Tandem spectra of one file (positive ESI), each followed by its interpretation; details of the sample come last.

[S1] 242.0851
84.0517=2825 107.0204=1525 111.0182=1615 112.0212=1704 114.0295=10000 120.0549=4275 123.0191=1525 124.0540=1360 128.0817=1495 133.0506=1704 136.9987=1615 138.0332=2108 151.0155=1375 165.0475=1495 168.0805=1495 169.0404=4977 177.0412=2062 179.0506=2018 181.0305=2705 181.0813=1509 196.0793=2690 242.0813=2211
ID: Neutral losses: CH2O2 to 196.0793. Observed at 36 s.

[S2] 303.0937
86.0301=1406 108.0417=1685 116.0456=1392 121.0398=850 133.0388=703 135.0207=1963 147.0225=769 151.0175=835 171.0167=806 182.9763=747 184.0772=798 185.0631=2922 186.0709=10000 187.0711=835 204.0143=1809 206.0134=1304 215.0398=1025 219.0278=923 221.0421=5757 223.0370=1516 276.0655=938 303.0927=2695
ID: Unknown. Observed at 39 s.

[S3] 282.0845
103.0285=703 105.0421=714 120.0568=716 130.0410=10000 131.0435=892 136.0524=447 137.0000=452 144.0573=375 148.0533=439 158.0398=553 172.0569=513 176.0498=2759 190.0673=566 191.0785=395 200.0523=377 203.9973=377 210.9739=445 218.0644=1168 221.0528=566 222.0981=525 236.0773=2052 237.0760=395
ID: Neutral losses: CH2O2 to 236.0773. Observed at 43 s.

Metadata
Species: Fomitopsis maunceae
MS platform: impact HD
Material: mushroom fruiting body tissue
Extract: methanol
Setting: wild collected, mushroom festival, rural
Dataset: Mount Pisgah Mushrooms 2019 Samples
